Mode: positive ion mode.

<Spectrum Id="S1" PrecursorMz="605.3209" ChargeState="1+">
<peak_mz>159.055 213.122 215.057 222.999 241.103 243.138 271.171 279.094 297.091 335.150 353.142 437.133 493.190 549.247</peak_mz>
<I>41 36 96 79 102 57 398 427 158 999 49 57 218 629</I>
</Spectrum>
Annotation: Ion formula C33H51O6P2+; adduct and structure open. A better scan would help confirm this. tR 3791 s.

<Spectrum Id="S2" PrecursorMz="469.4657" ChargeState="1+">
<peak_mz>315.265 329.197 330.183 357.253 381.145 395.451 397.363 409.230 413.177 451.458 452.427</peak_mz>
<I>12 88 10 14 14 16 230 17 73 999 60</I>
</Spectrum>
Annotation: Tentative composition C30H61O3+. Another ion of the same compound would help confirm this. tR 4068 s.

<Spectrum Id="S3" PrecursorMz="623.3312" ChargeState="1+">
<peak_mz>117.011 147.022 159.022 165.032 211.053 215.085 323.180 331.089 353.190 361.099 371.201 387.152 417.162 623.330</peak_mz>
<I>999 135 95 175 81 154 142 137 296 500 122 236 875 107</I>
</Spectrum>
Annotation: Ranked ion formulas (unconfirmed): C33H53O7P2+ 0.69. The first would be C33H52O7P2 as [M+H]+. Assuming C33H53O7P2+: peaks explained: 417.162 C19H31O6P2+, 387.152 C18H29O5P2+, 361.099 C15H23O6P2+, 353.190 C19H30O4P+, 331.089 C14H21O5P2+, 323.180 C18H28O3P+, 215.085 C10H16O3P+, 211.053 C10H12O3P+, 165.032 C5H10O4P+, 159.022 C6H8O3P+, 147.022 C5H8O3P+. tR 3931 s.

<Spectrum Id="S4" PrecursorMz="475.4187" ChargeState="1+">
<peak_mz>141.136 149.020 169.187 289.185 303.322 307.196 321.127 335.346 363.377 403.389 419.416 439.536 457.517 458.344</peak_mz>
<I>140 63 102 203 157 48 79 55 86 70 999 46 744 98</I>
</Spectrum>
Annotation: Tentative composition C31H55O3+. A better scan would help confirm this. Much of the strong signal is not assigned to this ion. tR 4098 s.

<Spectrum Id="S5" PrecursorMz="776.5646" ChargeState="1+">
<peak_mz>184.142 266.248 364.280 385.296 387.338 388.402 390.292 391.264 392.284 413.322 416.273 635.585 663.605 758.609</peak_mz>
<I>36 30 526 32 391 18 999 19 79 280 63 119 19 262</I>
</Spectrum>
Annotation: Ion formula C45H79NO7P+; adduct and structure open. A better scan would help confirm this. (p = 0.98). tR 3893 s.
Annotated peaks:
  m/z 392.284 C23H38NO4+
  m/z 413.322 C24H46O3P+

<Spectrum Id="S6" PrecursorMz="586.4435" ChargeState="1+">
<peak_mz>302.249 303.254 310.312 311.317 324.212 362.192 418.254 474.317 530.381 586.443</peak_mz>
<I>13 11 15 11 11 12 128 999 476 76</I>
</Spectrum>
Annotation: C36H61NO3P+; most likely C36H60NO3P as [M+H]+. No structure assigned. A better scan would help confirm this. (p = 0.77). tR 3807 s.
Annotated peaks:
  m/z 418.254 C24H37NO3P+
  m/z 474.317 C28H45NO3P+
  m/z 530.381 C32H53NO3P+
  m/z 586.443 C36H61NO3P+ precursor
Ranked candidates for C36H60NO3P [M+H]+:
  9% CCCCN(CCCC)P(=O)(Oc1ccc(C(C)(C)C)cc1C(C)(C)C)Oc1ccc(C(C)(C)C)cc1C(C)(C)C (in silico)
  3% CC(C)(C)c1cc(C(C)(C)C)c(OP(N)(=O)Oc2c(C(C)(C)C)cc(C(C)(C)C)cc2C(C)(C)C)c(C(C)(C)C)c1 (in silico)
  88% something else

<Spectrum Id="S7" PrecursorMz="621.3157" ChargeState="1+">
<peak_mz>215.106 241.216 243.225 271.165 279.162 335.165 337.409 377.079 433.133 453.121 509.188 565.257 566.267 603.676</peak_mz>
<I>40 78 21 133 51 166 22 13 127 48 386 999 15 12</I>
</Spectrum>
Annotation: Ion formula C33H51O7P2+; adduct and structure open. A better scan would help confirm this. tR 4025 s.

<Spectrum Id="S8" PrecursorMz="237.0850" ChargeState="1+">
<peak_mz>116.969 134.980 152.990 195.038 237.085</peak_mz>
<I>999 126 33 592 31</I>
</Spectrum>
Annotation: Reads as calcium adduct ion (CaC8H21O3S+). (p = 0.93). tR 3867 s.

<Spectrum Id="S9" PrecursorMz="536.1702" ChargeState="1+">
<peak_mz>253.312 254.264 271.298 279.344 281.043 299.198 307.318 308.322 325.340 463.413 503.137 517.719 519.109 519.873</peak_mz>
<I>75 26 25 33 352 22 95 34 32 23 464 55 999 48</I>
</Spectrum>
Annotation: Likely siloxane background ion. A better scan would help confirm this. (p = 0.93). tR 3811 s.

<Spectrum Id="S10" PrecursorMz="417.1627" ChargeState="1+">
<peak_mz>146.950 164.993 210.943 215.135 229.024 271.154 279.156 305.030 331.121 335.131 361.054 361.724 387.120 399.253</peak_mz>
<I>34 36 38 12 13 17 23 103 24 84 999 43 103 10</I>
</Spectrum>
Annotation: Ion formula C19H31O6P2+; adduct and structure open. A better scan would help confirm this. Much of the strong signal is not assigned to this ion. tR 3887 s.

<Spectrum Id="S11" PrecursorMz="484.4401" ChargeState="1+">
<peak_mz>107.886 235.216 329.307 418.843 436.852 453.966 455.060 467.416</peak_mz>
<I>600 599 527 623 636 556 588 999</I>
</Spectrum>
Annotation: Ion formula C29H58NO4+; adduct and structure open. tR 3883 s.

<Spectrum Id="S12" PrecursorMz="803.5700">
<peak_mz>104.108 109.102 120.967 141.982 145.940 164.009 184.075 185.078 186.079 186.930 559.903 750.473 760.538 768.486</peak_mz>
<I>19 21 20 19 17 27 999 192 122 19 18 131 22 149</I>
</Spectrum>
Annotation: Tentative composition C43H81NO10P+. The selected precursor is its M+1 isotope peak. (p = 0.56). tR 4033 s.

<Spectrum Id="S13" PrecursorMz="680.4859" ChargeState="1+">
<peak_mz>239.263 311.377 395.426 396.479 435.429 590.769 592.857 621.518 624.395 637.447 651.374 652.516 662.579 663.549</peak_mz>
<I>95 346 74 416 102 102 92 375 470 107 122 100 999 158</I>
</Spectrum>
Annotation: Tentative composition C42H67NO4P+. Another ion of the same compound would help confirm this. Much of the strong signal is not assigned to this ion. tR 3989 s.

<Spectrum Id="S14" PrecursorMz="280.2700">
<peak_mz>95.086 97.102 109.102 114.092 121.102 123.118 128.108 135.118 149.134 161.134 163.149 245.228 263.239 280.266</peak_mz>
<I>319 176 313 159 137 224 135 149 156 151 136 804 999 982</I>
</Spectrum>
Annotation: Not annotated. tR 4021 s.

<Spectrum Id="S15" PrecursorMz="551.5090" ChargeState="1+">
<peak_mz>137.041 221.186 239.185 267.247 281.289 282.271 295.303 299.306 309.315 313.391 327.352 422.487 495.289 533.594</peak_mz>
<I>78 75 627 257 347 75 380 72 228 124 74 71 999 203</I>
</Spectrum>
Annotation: Ion formula C35H67O4+; adduct and structure open. A better scan would help confirm this. Much of the strong signal is not assigned to this ion. tR 4065 s.

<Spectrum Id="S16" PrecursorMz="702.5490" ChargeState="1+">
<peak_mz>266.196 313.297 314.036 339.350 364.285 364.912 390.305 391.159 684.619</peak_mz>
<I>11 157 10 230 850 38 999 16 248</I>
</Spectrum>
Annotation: Tentative composition C39H77NO7P+. A better scan would help confirm this. Much of the strong signal is not assigned to this ion. tR 3945 s.

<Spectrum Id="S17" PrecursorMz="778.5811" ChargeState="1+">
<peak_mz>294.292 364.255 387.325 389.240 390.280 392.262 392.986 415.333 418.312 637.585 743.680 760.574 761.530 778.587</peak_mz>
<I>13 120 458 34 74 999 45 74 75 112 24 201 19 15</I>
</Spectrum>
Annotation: Ion formula C45H81NO7P+; adduct and structure open. A better scan would help confirm this. (p = 0.97). tR 3985 s.
Annotated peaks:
  m/z 390.280 C20H41NO4P+
  m/z 392.262 C26H34NO2+
  m/z 418.312 C22H45NO4P+
  m/z 637.585 C43H75NO2+•
  m/z 778.587 C45H81NO7P+ precursor

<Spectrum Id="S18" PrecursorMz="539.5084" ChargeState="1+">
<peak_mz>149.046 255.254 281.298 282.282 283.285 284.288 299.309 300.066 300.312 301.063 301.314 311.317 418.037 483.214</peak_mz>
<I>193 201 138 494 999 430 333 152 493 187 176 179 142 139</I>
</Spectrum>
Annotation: Not annotated. tR 3796 s.

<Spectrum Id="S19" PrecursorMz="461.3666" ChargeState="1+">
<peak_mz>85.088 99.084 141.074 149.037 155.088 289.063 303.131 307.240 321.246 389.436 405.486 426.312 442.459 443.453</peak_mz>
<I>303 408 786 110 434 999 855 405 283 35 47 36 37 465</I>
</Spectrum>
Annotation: Ion formula C29H49O4+; adduct and structure open. A better scan would help confirm this. Much of the strong signal is not assigned to this ion. tR 3926 s.

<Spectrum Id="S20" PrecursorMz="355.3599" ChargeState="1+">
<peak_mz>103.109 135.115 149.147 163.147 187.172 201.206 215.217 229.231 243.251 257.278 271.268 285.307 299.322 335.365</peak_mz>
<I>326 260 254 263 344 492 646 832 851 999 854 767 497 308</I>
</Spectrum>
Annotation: Ion formula C23H47O2+; adduct and structure open. A better scan would help confirm this. Much of the strong signal is not assigned to this ion. tR 3872 s.

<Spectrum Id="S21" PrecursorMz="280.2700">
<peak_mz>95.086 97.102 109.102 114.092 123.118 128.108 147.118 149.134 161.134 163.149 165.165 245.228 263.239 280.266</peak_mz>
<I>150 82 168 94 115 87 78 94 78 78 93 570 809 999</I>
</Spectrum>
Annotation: No confident match or formula. tR 4102 s.

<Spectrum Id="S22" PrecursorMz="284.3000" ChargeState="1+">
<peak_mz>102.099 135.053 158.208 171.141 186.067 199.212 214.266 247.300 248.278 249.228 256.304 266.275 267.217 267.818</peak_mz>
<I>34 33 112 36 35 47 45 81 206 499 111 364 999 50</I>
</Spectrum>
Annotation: Neutral losses: CO to 256.304, 2 H2O to 248.278. tR 3996 s.

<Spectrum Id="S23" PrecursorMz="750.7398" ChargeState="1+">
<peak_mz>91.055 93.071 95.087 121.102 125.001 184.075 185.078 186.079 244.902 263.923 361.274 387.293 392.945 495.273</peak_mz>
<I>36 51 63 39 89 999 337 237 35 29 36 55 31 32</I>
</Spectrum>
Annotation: By mass alone: 95.087 C7H11+, 93.071 C7H9+. tR 4081 s.

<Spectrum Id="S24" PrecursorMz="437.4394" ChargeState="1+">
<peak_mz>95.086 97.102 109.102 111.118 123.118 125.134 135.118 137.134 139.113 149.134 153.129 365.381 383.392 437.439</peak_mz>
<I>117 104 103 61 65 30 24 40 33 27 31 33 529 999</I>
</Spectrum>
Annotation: Ranked ion formulas (unconfirmed): C29H57O2+ 0.85. Assuming C29H57O2+: fragment formulas: 383.392 C25H51O2+, 365.381 C25H49O+, 153.129 C10H17O+, 149.134 C11H17+, 139.113 C9H15O+, 137.134 C10H17+, 135.118 C10H15+, 125.134 C9H17+, 123.118 C9H15+, 111.118 C8H15+, 109.102 C8H13+, 97.102 C7H13+, 95.086 C7H11+. tR 4012 s.

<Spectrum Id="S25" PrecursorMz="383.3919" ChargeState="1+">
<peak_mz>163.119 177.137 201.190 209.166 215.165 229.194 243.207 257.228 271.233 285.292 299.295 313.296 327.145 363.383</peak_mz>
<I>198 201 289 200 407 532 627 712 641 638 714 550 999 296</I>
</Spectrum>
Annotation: Tentative composition C25H51O2+. A better scan would help confirm this. Much of the strong signal is not assigned to this ion. tR 4012 s.

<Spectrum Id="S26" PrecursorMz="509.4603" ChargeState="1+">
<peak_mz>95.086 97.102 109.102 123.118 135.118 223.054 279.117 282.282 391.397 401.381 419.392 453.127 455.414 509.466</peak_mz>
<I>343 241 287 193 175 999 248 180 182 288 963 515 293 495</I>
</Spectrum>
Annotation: Ion formula C32H61O4+; adduct and structure open. (p = 0.92). tR 4105 s.
Annotated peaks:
  m/z 95.086 C7H11+
  m/z 97.102 C7H13+
  m/z 109.102 C8H13+
  m/z 123.118 C9H15+
  m/z 135.118 C10H15+
  m/z 391.397 C27H51O+
  m/z 419.392 C28H51O2+
  m/z 455.414 C28H55O4+
  m/z 509.466 C32H61O4+ precursor

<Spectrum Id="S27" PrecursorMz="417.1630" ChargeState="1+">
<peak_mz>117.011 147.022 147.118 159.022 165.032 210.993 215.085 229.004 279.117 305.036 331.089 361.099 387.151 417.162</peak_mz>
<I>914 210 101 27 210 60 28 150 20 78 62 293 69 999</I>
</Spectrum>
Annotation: [M+H]+ of C19H30O6P2; a weak lead is CC(C)(C)c1ccc(OP2OCC3(COP(O)OC3)CO2)c(C(C)(C)C)c1 or something close to it. (p = 0.52). tR 4014 s.
Annotated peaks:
  m/z 147.022 C5H8O3P+
  m/z 147.118 C11H15+
  m/z 210.993 C5H9O5P2+
  m/z 229.004 C5H11O6P2+
  m/z 305.036 C11H15O6P2+
  m/z 331.089 C14H21O5P2+
  m/z 361.099 C15H23O6P2+
  m/z 387.151 C18H29O5P2+
  m/z 417.162 C19H31O6P2+ precursor
Ranked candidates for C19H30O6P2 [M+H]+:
  35% CC(C)(C)c1ccc(OP2OCC3(COP(O)OC3)CO2)c(C(C)(C)C)c1
  3% CC(C)(C)c1cccc(C(C)(C)C)c1OP1OCC2(COP(O)OC2)CO1 (in silico)
  62% something else

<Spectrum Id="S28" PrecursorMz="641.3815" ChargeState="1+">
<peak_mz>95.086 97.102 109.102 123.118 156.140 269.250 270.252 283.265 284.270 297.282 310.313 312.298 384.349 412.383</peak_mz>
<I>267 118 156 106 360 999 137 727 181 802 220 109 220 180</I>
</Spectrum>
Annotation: By mass alone: 156.140 C9H18NO+, 123.118 C9H15+, 109.102 C8H13+, 97.102 C7H13+, 95.086 C7H11+. tR 4094 s.

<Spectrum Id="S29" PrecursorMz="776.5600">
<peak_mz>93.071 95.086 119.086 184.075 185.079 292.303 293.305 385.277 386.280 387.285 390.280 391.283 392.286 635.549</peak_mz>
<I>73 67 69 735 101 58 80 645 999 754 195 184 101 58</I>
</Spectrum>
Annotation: By mass alone: 119.086 C9H11+, 95.086 C7H11+, 93.071 C7H9+. tR 3830 s.

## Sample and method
Organism: Mus musculus
Mass spectrometer: LTQ Orbitrap Velos
Preparation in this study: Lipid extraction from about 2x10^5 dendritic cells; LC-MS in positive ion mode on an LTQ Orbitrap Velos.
Sample metadata: time: 0 h; material: dendritic cells; method: lipidomics, positive mode, LTQ Orbitrap Velos; treatment: untreated
Dataset: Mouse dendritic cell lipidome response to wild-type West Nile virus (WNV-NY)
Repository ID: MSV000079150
